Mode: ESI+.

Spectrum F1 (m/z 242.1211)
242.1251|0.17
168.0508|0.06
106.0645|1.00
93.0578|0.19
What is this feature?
Likely formula C12H19NO2S ([M+H]+, ion C12H20NO2S+). This scan alone may not settle the call. Confidence 0.90. Observed at 144 s.
Fragment ions: 93.0578 C6H7N+•; 106.0645 C7H8N+

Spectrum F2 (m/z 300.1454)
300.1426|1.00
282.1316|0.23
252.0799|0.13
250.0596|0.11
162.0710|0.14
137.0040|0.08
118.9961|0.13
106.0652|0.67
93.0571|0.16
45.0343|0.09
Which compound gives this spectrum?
Tentative formulas, best first: C14H22NO6+, score 0.53. The first would be C14H21NO6 as [M+H]+. If C14H22NO6+: fragments: 282.1316 C14H20NO5+, 118.9961 C3H3O5+, 106.0652 C7H8N+. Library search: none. Observed at 147 s.

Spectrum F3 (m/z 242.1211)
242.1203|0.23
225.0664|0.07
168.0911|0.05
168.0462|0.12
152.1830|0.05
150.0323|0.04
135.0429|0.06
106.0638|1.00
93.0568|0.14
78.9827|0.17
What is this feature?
Likely formula C12H19NO2S ([M+H]+, ion C12H20NO2S+). This scan alone may not settle the call. Confidence 0.90. Observed at 102 s.
Fragment ions: 93.0568 C6H7N+•; 106.0638 C7H8N+; 135.0429 C8H7O2+; 168.0462 C8H10NOS+ (loss of C4H10O); 242.1203 C12H20NO2S+ (precursor)

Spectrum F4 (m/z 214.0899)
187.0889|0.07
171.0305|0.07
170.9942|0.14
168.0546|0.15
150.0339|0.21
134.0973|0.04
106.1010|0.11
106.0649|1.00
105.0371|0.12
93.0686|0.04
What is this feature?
Likely formula C10H15NO2S ([M+H]+, ion C10H16NO2S+). Confidence 0.77. Observed at 158 s.
Ranked candidates for C10H15NO2S [M+H]+: CC1(C)C2CCC13CS(=O)(=O)N=C3C2 0.10; other 0.90
Fragment ions: 93.0686 C7H9+; 105.0371 C4H9OS+; 106.0649 C7H8N+

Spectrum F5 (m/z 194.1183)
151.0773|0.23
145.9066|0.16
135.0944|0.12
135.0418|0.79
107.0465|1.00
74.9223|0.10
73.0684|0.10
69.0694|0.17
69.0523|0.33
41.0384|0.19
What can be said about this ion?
Tentative composition C11H16NO2+. Much of the strong signal is not assigned to this ion. Observed at 133 s.

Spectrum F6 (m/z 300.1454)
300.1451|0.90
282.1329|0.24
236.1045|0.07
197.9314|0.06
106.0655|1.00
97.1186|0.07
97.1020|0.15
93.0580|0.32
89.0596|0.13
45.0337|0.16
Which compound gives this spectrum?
Neutral losses: H2O to 282.1329. Low-mass fragments fit 89.0596 C4H9O2+, 45.0337 C2H5O+. Formula: undetermined. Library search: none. Observed at 173 s.

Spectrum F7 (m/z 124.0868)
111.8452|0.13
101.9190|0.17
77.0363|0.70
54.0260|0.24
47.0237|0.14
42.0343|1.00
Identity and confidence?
Likely formula C6H9N3 ([M+H]+, ion C6H10N3+). Much of the strong signal is not assigned to this ion. Observed at 119 s.

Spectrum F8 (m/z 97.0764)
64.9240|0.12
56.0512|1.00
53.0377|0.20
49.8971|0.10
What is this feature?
The ion is C5H9N2+. This scan alone may not settle the call. Much of the strong signal is not assigned to this ion. Observed at 99 s.

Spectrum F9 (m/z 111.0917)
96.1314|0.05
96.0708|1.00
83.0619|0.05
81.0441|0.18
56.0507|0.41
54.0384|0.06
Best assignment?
The ion is C6H11N2+. This scan alone may not settle the call. Much of the strong signal is not assigned to this ion. Observed at 113 s.

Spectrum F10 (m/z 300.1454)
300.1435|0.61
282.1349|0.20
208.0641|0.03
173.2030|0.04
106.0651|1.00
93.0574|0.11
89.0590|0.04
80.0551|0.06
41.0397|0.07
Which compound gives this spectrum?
Low-mass fragments fit 106.0651 C7H8N+. Tentative formulas, best first: C14H22NO6+, score 0.42. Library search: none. Observed at 164 s.

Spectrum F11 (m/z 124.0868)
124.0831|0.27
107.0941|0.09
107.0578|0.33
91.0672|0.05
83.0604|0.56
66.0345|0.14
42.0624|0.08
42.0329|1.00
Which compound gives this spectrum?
The ion is C6H10N3+. This scan alone may not settle the call. Confidence 0.98. Observed at 94 s.
Fragment ions: 42.0329 C2H4N+ (loss of C4H6N2); 66.0345 C4H4N+ (loss of C2H6N2); 83.0604 C4H7N2+ (loss of C2H3N)

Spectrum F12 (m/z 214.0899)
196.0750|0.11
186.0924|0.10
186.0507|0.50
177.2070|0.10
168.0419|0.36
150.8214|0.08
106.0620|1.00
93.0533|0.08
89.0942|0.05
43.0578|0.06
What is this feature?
Tentative composition C10H16NO2S+. This spectrum alone may not be enough to confirm it. Much of the strong signal is not assigned to this ion. Observed at 124 s.

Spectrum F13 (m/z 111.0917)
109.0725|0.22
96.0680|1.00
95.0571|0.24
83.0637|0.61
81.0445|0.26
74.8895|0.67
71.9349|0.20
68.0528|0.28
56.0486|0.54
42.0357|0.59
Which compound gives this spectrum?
The ion is C6H11N2+. Much of the strong signal is not assigned to this ion. Observed at 164 s.

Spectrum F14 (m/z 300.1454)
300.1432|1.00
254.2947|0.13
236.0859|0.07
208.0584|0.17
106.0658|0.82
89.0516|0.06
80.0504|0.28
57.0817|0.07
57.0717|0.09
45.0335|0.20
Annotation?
Low-mass fragments fit 45.0335 C2H5O+. Formula: undetermined. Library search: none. Observed at 156 s.

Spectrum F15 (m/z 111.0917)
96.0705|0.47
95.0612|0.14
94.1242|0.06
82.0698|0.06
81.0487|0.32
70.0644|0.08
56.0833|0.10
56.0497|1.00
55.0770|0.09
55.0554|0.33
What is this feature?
The ion is C6H11N2+. Observed at 156 s.

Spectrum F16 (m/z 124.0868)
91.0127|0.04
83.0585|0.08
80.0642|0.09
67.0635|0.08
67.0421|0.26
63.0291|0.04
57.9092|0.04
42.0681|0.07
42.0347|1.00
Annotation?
The ion is C6H10N3+. This scan alone may not settle the call. Observed at 153 s.

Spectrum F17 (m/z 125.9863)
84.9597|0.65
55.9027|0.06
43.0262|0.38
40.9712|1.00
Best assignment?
Reads as inorganic or metal-containing ion. Confidence 0.65. Observed at 104 s.

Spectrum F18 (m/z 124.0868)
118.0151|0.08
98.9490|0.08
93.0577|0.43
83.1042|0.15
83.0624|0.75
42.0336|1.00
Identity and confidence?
The ion is C6H10N3+. Observed at 102 s.

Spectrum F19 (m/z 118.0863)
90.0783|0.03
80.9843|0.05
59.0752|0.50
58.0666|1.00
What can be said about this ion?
The ion is C5H12NO2+. Observed at 150 s.

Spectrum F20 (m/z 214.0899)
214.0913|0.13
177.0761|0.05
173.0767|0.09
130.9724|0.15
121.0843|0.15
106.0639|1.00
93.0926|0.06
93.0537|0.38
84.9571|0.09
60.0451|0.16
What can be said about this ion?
Likely formula C10H15NO2S ([M+H]+, ion C10H16NO2S+). Confidence 0.81. Observed at 85 s.
Ranked candidates for C10H15NO2S [M+H]+: CC1(C)C2CCC13CS(=O)(=O)N=C3C2 0.11; N-ethyl-N-phenylethanesulfonamide, CCN(c1ccccc1)S(=O)(=O)CC 0.04; other 0.85
Fragment ions: 60.0451 C2H6NO+; 106.0639 C7H8N+

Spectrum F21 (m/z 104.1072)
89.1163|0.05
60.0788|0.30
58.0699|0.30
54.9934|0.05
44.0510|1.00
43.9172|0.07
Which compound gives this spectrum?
The ion is C5H14NO+. This scan alone may not settle the call. Much of the strong signal is not assigned to this ion. Observed at 113 s.

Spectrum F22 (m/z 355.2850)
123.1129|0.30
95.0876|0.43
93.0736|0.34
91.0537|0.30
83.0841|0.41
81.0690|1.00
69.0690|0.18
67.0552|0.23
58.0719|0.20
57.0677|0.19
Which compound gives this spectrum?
The ion is C21H39O4+. Much of the strong signal is not assigned to this ion. Observed at 143 s.

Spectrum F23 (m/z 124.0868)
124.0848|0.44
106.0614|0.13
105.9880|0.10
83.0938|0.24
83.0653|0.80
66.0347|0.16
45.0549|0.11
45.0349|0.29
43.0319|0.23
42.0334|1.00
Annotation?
Likely formula C6H9N3 ([M+H]+, ion C6H10N3+). Much of the strong signal is not assigned to this ion. Observed at 163 s.

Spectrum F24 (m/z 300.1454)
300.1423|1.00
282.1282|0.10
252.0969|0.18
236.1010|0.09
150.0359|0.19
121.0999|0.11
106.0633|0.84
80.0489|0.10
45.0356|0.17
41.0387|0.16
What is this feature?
Low-mass fragments fit 80.0489 C5H6N+, 41.0387 C3H5+. Formula: undetermined. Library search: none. Observed at 98 s.

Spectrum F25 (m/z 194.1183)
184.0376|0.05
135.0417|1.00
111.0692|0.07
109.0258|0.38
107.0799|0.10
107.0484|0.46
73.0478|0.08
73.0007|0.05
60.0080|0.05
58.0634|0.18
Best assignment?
Tentative composition C11H16NO2+. This scan alone may not settle the call. Much of the strong signal is not assigned to this ion. Observed at 110 s.

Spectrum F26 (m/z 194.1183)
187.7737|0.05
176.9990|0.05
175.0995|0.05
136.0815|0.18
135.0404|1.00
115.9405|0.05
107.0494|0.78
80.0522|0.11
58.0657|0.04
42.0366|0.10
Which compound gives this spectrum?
Tentative composition C11H16NO2+. This scan alone may not settle the call. Much of the strong signal is not assigned to this ion. Observed at 101 s.

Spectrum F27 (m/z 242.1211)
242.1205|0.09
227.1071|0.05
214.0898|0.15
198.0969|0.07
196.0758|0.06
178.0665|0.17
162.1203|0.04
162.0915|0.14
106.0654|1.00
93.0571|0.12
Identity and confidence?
Likely formula C12H19NO2S ([M+H]+, ion C12H20NO2S+). This scan alone may not settle the call. Confidence 0.90. Observed at 119 s.
Fragment ions: 93.0571 C6H7N+•; 106.0654 C7H8N+; 162.0915 C10H12NO+ (loss of C2H8OS); 242.1205 C12H20NO2S+ (precursor)

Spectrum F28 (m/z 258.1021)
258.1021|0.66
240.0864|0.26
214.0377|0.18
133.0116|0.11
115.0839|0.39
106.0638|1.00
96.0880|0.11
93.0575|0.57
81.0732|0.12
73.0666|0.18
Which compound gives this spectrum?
Formula: undetermined. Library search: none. Observed at 155 s.

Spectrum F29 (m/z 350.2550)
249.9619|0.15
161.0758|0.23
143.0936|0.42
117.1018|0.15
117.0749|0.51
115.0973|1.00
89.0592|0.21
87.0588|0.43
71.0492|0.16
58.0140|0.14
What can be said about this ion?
Low-mass fragments fit 117.1018 C5H13N2O+, 115.0973 C4H11N4+, 89.0592 C4H9O2+, 71.0492 C4H7O+. Possible markers: 89.0592 (polyethylene glycol unit). Formula: undetermined. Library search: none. Observed at 108 s.

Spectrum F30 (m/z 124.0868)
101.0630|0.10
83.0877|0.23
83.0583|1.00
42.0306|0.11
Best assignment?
The ion is C6H10N3+. Much of the strong signal is not assigned to this ion. Observed at 136 s.

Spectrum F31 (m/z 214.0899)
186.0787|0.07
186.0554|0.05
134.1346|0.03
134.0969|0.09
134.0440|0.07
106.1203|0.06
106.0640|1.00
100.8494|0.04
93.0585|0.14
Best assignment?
Likely formula C10H15NO2S ([M+H]+, ion C10H16NO2S+). This scan alone may not settle the call. Confidence 0.86. Observed at 135 s.
Fragment ions: 106.0640 C7H8N+

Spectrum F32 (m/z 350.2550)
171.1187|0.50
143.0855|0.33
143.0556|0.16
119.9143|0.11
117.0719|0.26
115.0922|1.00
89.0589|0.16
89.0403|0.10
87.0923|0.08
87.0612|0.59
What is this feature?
Low-mass fragments fit 143.0855 C11H11+, 89.0589 C4H9O2+. Possible markers: 89.0589 (polyethylene glycol unit). Formula: undetermined. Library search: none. Observed at 141 s.

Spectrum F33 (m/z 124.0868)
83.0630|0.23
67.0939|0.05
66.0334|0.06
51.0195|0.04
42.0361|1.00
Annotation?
The ion is C6H10N3+. This scan alone may not settle the call. Much of the strong signal is not assigned to this ion. Observed at 87 s.

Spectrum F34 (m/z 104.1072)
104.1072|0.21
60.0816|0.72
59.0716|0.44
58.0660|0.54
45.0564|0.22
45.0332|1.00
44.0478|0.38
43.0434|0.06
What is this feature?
The ion is C5H14NO+. Possibly formed in the source. Observed at 96 s.

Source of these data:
Organism: Mus musculus
Method: Q-TOF positive mode, MS/MS, CSH column
Project: Metabolomics Workbench ST000321 - GNPS - Effects of LGG on current drinkers gut metabolism
Repository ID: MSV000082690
